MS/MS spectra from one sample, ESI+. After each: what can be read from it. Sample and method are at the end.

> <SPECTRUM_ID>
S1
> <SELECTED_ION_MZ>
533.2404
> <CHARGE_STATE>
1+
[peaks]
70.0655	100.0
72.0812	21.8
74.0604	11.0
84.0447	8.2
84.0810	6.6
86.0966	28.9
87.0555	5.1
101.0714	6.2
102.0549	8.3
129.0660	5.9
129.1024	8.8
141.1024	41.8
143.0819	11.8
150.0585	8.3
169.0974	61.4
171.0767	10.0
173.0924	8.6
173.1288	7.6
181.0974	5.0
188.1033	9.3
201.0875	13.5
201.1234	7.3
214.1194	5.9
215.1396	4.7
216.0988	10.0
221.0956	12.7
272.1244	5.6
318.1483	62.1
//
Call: C21H37N6O8S+; most likely C21H36N6O8S as [M+H]+. No structure assigned. Estimated probability 0.76. Retention time: 56 s.
Chance of each structure for C21H36N6O8S [M+H]+: CSCCC(NC(=O)C(C)NC(=O)C1CCCN1C(=O)C(NC(=O)C(N)CC(N)=O)C(C)O)C(=O)O (in silico), p=0.11 | something else, p=0.89
Annotated peaks: 318.1483 = C13H24N3O4S+ | 272.1244 = C11H18N3O5+ | 216.0988 = C8H14N3O4+ | 215.1396 = C10H19N2O3+ | 214.1194 = C9H16N3O3+ | 201.1234 = C9H17N2O3+ | 201.0875 = C8H13N2O4+ | 188.1033 = C7H14N3O3+ | 181.0974 = C9H13N2O2+ | 173.1288 = C8H17N2O2+ | 173.0924 = C7H13N2O3+ | 171.0767 = C7H11N2O3+ | 169.0974 = C8H13N2O2+ | 150.0585 = C5H12NO2S+ | 143.0819 = C6H11N2O2+ | 141.1024 = C7H13N2O+ | 129.0660 = C5H9N2O2+ | 102.0549 = C4H8NO2+ | 101.0714 = C4H9N2O+ | 87.0555 = C3H7N2O+ | 86.0966 = C5H12N+ | 84.0810 = C5H10N+ | 84.0447 = C4H6NO+ | 74.0604 = C3H8NO+ | 72.0812 = C4H10N+ | 70.0655 = C4H8N+

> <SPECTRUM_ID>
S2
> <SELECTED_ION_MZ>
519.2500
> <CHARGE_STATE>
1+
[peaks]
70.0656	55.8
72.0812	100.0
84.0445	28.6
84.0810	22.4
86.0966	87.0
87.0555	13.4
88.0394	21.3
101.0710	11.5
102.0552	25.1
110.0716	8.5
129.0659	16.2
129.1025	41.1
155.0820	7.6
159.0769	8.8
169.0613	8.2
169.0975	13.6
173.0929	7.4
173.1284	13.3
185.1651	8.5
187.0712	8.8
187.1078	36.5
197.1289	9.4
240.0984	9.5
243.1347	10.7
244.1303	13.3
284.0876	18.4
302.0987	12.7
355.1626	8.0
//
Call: Ion formula probably C21H36N5O10+. The selected precursor is its M+1 isotope peak. Estimated probability 0.62. Retention time: 58 s.

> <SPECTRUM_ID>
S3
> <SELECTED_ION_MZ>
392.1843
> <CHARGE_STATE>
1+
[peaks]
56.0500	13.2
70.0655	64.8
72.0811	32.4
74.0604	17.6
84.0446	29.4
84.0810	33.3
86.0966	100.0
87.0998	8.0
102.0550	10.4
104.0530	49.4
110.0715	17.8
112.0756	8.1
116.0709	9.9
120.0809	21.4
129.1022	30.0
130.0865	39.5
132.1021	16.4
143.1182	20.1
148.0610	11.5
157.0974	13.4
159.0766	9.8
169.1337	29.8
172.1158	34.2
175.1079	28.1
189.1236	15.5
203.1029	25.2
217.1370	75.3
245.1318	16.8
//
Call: Ion formula probably C16H30N3O6S+. Estimated probability 0.55. Retention time: 60 s.
Annotated peaks: 245.1318 = C11H21N2O2S+ (loss of C5H9NO4) | 217.1370 = C10H21N2OS+ (loss of C6H9NO5) | 203.1029 = C8H15N2O4+ (loss of C8H15NO2S) | 189.1236 = C8H17N2O3+ | 175.1079 = C7H15N2O3+ | 172.1158 = C9H18NS+ | 169.1337 = C9H17N2O+ | 159.0766 = C6H11N2O3+ | 157.0974 = C7H13N2O2+ | 148.0610 = C5H10NO4+ | 143.1182 = C7H15N2O+ | 132.1021 = C6H14NO2+ | 130.0865 = C6H12NO2+ | 120.0809 = C8H10N+ | 116.0709 = C5H10NO2+ | 112.0756 = C6H10NO+ | 110.0715 = C5H8N3+ | 104.0530 = C4H10NS+ | 102.0550 = C4H8NO2+ | 86.0966 = C5H12N+ | 84.0810 = C5H10N+ | 84.0446 = C4H6NO+ | 74.0604 = C3H8NO+ | 72.0811 = C4H10N+ | 70.0655 = C4H8N+ | 56.0500 = C3H6N+

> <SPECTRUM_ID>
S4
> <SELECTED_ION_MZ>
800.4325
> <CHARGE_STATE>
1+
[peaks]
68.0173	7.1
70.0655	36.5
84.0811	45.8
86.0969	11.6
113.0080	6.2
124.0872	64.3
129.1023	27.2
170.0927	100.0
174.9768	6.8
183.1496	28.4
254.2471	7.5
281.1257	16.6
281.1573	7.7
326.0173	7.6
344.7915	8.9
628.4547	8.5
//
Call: Small ions: 170.0927 C7H12N3O2+, 124.0872 C6H10N3+, 86.0969 C5H12N+, 84.0811 C5H10N+, 70.0655 C4H8N+. Possible markers: 84.0811 (lysine or pipecolate immonium), 70.0655 (proline immonium). Retention time: 62 s.

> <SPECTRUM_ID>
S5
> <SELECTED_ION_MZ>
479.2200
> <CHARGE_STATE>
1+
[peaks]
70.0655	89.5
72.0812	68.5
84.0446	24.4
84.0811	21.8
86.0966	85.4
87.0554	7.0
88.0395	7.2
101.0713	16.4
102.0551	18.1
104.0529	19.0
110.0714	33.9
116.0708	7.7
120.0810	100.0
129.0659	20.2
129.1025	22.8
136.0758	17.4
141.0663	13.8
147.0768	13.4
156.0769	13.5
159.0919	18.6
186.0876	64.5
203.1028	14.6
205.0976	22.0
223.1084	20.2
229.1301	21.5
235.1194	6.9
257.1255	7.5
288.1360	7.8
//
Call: Small ions: 159.0919 C10H11N2+, 156.0769 C6H10N3O2+, 147.0768 C5H11N2O3+, 141.0663 C6H9N2O2+, 136.0758 C8H10NO+, 129.0659 C5H9N2O2+, 120.0810 C8H10N+, 116.0708 C5H10NO2+, 110.0714 C5H8N3+, 102.0551 C4H8NO2+, 101.0713 C4H9N2O+, 88.0395 C3H6NO2+, 87.0554 C3H7N2O+, 86.0966 C5H12N+, 84.0811 C5H10N+, 84.0446 C4H6NO+, 72.0812 C4H10N+, 70.0655 C4H8N+. Possible markers: 159.0919 (tryptophan immonium), 136.0758 (tyrosine immonium), 120.0810 (phenylalanine immonium). Retention time: 64 s.

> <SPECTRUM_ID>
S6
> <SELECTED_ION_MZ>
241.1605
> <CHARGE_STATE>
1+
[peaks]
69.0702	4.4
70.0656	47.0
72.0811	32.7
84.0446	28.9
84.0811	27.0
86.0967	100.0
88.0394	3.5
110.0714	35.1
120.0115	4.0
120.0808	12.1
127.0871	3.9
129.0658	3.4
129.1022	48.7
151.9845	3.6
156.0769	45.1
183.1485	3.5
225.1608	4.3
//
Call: Not annotated. Retention time: 66 s.

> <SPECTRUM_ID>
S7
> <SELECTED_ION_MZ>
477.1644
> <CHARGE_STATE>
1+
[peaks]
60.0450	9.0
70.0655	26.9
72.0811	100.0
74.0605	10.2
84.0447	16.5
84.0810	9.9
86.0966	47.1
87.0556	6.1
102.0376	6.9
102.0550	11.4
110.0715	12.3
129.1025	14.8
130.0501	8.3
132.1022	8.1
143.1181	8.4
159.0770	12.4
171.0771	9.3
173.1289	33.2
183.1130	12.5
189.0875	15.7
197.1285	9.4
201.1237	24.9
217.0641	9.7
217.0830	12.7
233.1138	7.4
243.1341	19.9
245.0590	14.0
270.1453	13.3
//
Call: Small ions: 173.1289 C8H17N2O2+, 171.0771 C7H11N2O3+, 159.0770 C6H11N2O3+, 143.1181 C7H15N2O+, 132.1022 C6H14NO2+, 130.0501 C5H8NO3+, 110.0715 C5H8N3+, 102.0550 C4H8NO2+, 87.0556 C3H7N2O+, 86.0966 C5H12N+, 84.0810 C5H10N+, 84.0447 C4H6NO+, 74.0605 C3H8NO+, 72.0811 C4H10N+, 70.0655 C4H8N+, 60.0450 C2H6NO+. Possible markers: 86.0966 (leucine or isoleucine immonium), 84.0447 (glutamate or glutamine fragment), 70.0655 (proline immonium). Retention time: 67 s.

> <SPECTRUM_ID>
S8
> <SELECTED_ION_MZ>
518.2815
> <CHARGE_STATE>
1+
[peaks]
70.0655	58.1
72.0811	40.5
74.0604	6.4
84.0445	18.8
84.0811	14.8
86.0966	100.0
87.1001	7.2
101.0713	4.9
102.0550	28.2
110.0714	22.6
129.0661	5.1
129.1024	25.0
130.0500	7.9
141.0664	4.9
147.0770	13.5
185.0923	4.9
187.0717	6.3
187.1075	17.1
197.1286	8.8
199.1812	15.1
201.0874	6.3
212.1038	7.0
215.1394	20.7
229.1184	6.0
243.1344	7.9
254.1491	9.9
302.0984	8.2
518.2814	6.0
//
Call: Ion formula probably C22H40N5O9+. This ion alone may not settle the call. Estimated probability 0.60. Retention time: 72 s.
Annotated peaks: 518.2814 = C22H40N5O9+ (precursor) | 302.0984 = C11H16N3O7+ | 243.1344 = C11H19N2O4+ | 229.1184 = C10H17N2O4+ | 215.1394 = C10H19N2O3+ | 212.1038 = C9H14N3O3+ | 201.0874 = C8H13N2O4+ | 199.1812 = C11H23N2O+ | 197.1286 = C10H17N2O2+ | 187.1075 = C8H15N2O3+ | 187.0717 = C7H11N2O4+ | 185.0923 = C8H13N2O3+ | 147.0770 = C5H11N2O3+ | 141.0664 = C6H9N2O2+ | 130.0500 = C5H8NO3+ | 129.0661 = C5H9N2O2+ | 110.0714 = C5H8N3+ | 102.0550 = C4H8NO2+ | 101.0713 = C4H9N2O+ | 86.0966 = C5H12N+ | 84.0811 = C5H10N+ | 84.0445 = C4H6NO+ | 74.0604 = C3H8NO+ | 72.0811 = C4H10N+ | 70.0655 = C4H8N+

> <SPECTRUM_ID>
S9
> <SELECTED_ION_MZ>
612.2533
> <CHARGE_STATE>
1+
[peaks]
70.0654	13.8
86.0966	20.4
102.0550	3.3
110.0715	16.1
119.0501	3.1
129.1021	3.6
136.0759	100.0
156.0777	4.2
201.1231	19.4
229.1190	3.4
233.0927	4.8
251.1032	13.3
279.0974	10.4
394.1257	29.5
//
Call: Small ions: 136.0759 C8H10NO+, 110.0715 C5H8N3+, 86.0966 C5H12N+, 70.0654 C4H8N+. Possible markers: 136.0759 (tyrosine immonium), 110.0715 (histidine immonium), 86.0966 (leucine or isoleucine immonium). Retention time: 75 s.

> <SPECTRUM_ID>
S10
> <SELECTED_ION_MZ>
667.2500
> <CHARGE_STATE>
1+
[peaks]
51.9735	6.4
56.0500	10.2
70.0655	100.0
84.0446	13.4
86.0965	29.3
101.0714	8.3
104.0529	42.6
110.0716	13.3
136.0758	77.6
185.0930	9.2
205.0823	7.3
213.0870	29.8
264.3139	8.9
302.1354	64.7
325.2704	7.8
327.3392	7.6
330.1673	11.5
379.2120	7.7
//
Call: Small ions: 136.0758 C8H10NO+, 110.0716 C5H8N3+, 101.0714 C4H9N2O+, 86.0965 C5H12N+, 84.0446 C4H6NO+, 70.0655 C4H8N+, 56.0500 C3H6N+. Possible markers: 136.0758 (tyrosine immonium), 86.0965 (leucine or isoleucine immonium), 70.0655 (proline immonium). Retention time: 77 s.

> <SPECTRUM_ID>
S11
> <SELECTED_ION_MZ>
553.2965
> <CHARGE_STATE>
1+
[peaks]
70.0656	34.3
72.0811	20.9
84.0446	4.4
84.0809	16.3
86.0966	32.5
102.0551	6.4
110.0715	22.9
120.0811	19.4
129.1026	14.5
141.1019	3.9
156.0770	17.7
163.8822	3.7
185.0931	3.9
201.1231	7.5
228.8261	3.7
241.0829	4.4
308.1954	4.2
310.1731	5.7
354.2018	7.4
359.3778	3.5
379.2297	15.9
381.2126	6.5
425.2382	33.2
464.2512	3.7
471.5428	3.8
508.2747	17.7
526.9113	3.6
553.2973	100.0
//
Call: C23H42N6NaO8+; most likely C23H42N6O8 as [M+Na]+. No structure assigned. Class: Carboxylic acids and derivatives. A better scan would help confirm this. Estimated probability 0.93. Retention time: 78 s.
Annotated peaks: 553.2973 = C23H42N6NaO8+ (precursor) | 508.2747 = C22H39N5NaO7+ (loss of CH3NO) | 464.2512 = C22H34N5O6+ (loss of CH8NNaO2) | 425.2382 = C18H34N4NaO6+ (loss of C5H8N2O2) | 308.1954 = C14H27N3NaO3+ | 201.1231 = C9H17N2O3+ | 156.0770 = C6H10N3O2+ | 141.1019 = C7H13N2O+ | 120.0811 = C8H10N+ | 110.0715 = C5H8N3+ | 102.0551 = C4H8NO2+ | 86.0966 = C5H12N+ | 84.0809 = C5H10N+ | 84.0446 = C4H6NO+ | 72.0811 = C4H10N+ | 70.0656 = C4H8N+

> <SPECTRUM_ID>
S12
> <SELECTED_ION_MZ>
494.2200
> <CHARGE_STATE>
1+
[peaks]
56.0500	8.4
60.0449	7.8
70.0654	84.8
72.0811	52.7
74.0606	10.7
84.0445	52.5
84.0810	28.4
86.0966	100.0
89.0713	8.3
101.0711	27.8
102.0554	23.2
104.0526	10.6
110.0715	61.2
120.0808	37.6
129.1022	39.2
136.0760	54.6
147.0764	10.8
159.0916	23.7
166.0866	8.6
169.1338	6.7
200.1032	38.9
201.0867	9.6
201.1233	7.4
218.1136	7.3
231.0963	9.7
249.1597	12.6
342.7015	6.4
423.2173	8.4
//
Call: Ion formula probably C20H33N5NaO8+. This ion alone may not settle the call. Estimated probability 0.73. Retention time: 81 s.
Annotated peaks: 249.1597 = C14H21N2O2+ | 231.0963 = C7H16N2NaO5+ | 218.1136 = C8H16N3O4+ | 201.1233 = C9H17N2O3+ | 201.0867 = C8H13N2O4+ | 200.1032 = C8H14N3O3+ | 169.1338 = C9H17N2O+ | 166.0866 = C9H12NO2+ | 159.0916 = C10H11N2+ | 147.0764 = C5H11N2O3+ | 136.0760 = C8H10NO+ | 120.0808 = C8H10N+ | 110.0715 = C5H8N3+ | 102.0554 = C4H8NO2+ | 101.0711 = C4H9N2O+ | 89.0713 = C3H9N2O+ | 86.0966 = C5H12N+ | 84.0810 = C5H10N+ | 84.0445 = C4H6NO+ | 74.0606 = C3H8NO+ | 72.0811 = C4H10N+ | 70.0654 = C4H8N+ | 60.0449 = C2H6NO+ | 56.0500 = C3H6N+

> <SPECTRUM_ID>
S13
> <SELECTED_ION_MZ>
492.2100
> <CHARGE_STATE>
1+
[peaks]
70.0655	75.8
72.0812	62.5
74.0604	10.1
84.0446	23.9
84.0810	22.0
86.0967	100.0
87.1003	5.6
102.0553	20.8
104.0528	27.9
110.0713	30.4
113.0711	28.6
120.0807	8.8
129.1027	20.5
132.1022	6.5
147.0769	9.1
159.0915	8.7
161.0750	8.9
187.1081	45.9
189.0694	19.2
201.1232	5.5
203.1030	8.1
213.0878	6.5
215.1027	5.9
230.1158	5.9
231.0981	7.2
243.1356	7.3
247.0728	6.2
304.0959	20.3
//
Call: Ion formula probably C22H30N5O8+. This ion alone may not settle the call. Estimated probability 0.55. Retention time: 83 s.
Annotated peaks: 304.0959 = C16H16O6+• | 247.0728 = C12H11N2O4+ | 231.0981 = C9H15N2O5+ | 215.1027 = C9H15N2O4+ | 213.0878 = C9H13N2O4+ | 203.1030 = C8H15N2O4+ | 201.1232 = C9H17N2O3+ | 189.0694 = C15H9+ | 187.1081 = C8H15N2O3+ | 159.0915 = C10H11N2+ | 147.0769 = C5H11N2O3+ | 132.1022 = C6H14NO2+ | 120.0807 = C8H10N+ | 113.0711 = C5H9N2O+ | 110.0713 = C5H8N3+ | 102.0553 = C4H8NO2+ | 86.0967 = C5H12N+ | 84.0810 = C5H10N+ | 84.0446 = C4H6NO+ | 74.0604 = C3H8NO+ | 72.0812 = C4H10N+ | 70.0655 = C4H8N+

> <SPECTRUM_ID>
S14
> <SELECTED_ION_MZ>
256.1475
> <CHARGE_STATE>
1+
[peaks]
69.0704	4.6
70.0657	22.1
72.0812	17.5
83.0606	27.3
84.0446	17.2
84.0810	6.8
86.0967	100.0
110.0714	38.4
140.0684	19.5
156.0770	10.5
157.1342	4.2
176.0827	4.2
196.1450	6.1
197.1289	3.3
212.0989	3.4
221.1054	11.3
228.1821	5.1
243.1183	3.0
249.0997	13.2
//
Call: Small ions: 110.0714 C5H8N3+, 86.0967 C5H12N+, 84.0810 C5H10N+, 84.0446 C4H6NO+, 83.0606 C4H7N2+, 72.0812 C4H10N+, 70.0657 C4H8N+. Possible markers: 110.0714 (histidine immonium), 86.0967 (leucine or isoleucine immonium), 84.0446 (glutamate or glutamine fragment). Ranked ion formulas (unconfirmed): C12H22N3OS+ (score 0.22, explains 68%). Retention time: 100 s.

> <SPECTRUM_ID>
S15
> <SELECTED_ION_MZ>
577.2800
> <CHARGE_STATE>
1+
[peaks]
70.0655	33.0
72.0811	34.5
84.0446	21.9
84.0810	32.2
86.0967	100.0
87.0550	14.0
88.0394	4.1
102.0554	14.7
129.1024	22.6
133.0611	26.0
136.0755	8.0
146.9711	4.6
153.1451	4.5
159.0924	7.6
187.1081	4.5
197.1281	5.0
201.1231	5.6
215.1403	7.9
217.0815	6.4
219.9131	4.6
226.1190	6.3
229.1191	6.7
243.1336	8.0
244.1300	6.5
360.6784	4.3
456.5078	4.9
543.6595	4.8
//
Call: Small ions: 159.0924 C10H11N2+, 102.0554 C4H8NO2+, 87.0550 C3H7N2O+, 86.0967 C5H12N+, 84.0810 C5H10N+, 84.0446 C4H6NO+, 72.0811 C4H10N+, 70.0655 C4H8N+. Possible markers: 86.0967 (leucine or isoleucine immonium), 84.0810 (lysine or pipecolate immonium), 84.0446 (glutamate or glutamine fragment). Retention time: 106 s.

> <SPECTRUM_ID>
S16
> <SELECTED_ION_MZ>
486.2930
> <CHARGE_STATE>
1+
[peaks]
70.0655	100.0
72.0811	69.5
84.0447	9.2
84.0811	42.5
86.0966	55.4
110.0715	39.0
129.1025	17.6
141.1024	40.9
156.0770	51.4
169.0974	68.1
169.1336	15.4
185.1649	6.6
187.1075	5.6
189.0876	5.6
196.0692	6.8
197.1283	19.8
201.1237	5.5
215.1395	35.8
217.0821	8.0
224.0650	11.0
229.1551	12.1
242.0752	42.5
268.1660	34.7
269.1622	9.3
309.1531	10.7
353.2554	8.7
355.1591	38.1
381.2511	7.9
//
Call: Ion formula probably C22H40N5O7+. Class: Polypeptides. Estimated probability 0.69. Retention time: 107 s.
Annotated peaks: 381.2511 = C19H33N4O4+ (loss of C3H7NO3) | 269.1622 = C12H21N4O3+ | 268.1660 = C13H22N3O3+ | 229.1551 = C11H21N2O3+ | 217.0821 = C8H13N2O5+ | 215.1395 = C10H19N2O3+ | 201.1237 = C9H17N2O3+ | 197.1283 = C10H17N2O2+ | 189.0876 = C7H13N2O4+ | 187.1075 = C8H15N2O3+ | 185.1649 = C10H21N2O+ | 169.1336 = C9H17N2O+ | 169.0974 = C8H13N2O2+ | 156.0770 = C6H10N3O2+ | 141.1024 = C7H13N2O+ | 110.0715 = C5H8N3+ | 86.0966 = C5H12N+ | 84.0811 = C5H10N+ | 84.0447 = C4H6NO+ | 72.0811 = C4H10N+ | 70.0655 = C4H8N+

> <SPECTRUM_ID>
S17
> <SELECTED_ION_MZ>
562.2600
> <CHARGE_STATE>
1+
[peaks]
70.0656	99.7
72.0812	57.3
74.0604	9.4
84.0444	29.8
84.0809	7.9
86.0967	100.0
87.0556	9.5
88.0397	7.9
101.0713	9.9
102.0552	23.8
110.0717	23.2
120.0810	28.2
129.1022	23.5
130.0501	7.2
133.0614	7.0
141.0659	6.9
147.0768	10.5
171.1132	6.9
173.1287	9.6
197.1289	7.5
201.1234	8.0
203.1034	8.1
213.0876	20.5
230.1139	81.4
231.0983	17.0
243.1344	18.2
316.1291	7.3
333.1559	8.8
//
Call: Small ions: 173.1287 C8H17N2O2+, 171.1132 C8H15N2O2+, 147.0768 C5H11N2O3+, 141.0659 C6H9N2O2+, 130.0501 C5H8NO3+, 120.0810 C8H10N+, 110.0717 C5H8N3+, 102.0552 C4H8NO2+, 101.0713 C4H9N2O+, 88.0397 C3H6NO2+, 87.0556 C3H7N2O+, 86.0967 C5H12N+, 84.0809 C5H10N+, 84.0444 C4H6NO+, 74.0604 C3H8NO+, 72.0812 C4H10N+, 70.0656 C4H8N+. Possible markers: 120.0810 (phenylalanine immonium), 110.0717 (histidine immonium), 86.0967 (leucine or isoleucine immonium). Ranked ion formulas (unconfirmed): C24H40N3O12+ (score 0.22, explains 100%). Retention time: 112 s.

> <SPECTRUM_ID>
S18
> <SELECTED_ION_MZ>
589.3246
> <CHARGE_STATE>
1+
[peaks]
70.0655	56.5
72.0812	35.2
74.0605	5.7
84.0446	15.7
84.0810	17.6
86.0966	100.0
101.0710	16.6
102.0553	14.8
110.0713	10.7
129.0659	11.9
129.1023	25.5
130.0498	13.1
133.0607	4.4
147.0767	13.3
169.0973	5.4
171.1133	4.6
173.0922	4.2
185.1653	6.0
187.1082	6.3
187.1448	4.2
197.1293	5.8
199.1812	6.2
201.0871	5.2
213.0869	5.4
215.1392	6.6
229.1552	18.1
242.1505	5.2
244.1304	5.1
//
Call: Small ions: 169.0973 C8H13N2O2+, 147.0767 C5H11N2O3+, 130.0498 C5H8NO3+, 129.0659 C5H9N2O2+, 110.0713 C5H8N3+, 102.0553 C4H8NO2+, 101.0710 C4H9N2O+, 86.0966 C5H12N+, 84.0810 C5H10N+, 84.0446 C4H6NO+, 74.0605 C3H8NO+, 72.0812 C4H10N+, 70.0655 C4H8N+. Possible markers: 86.0966 (leucine or isoleucine immonium), 84.0810 (lysine or pipecolate immonium), 84.0446 (glutamate or glutamine fragment). Retention time: 114 s.

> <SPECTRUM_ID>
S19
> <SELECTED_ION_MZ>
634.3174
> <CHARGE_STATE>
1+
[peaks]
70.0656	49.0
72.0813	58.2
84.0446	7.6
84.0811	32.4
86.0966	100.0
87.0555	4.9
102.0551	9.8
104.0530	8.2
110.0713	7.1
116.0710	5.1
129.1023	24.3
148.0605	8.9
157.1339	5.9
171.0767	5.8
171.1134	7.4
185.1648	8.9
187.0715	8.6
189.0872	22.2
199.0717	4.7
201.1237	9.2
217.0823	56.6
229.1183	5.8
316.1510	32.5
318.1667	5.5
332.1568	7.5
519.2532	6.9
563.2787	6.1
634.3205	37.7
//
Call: Ion formula probably C27H45N7NaO9+. This ion alone may not settle the call. Estimated probability 0.81. Retention time: 114 s.
Annotated peaks: 634.3205 = C27H45N7NaO9+ (precursor) | 563.2787 = C24H40N6NaO8+ (loss of C3H5NO) | 519.2532 = C22H36N6NaO7+ (loss of C5H9NO2) | 332.1568 = C12H22N5O6+ | 217.0823 = C8H13N2O5+ | 201.1237 = C9H17N2O3+ | 199.0717 = C8H11N2O4+ | 185.1648 = C10H21N2O+ | 171.1134 = C8H15N2O2+ | 171.0767 = C7H11N2O3+ | 157.1339 = C8H17N2O+ | 116.0710 = C5H10NO2+ | 110.0713 = C5H8N3+ | 102.0551 = C4H8NO2+ | 87.0555 = C3H7N2O+ | 86.0966 = C5H12N+ | 84.0811 = C5H10N+ | 84.0446 = C4H6NO+ | 72.0813 = C4H10N+ | 70.0656 = C4H8N+

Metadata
Sample origin: Mus musculus
MS platform: Q Exactive
Material: duodenum
Method: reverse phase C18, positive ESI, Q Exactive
Extract: methanol-water (1:1)
Study: ABX 3D Mouse Plates 1-16
Keywords: 3DMouse
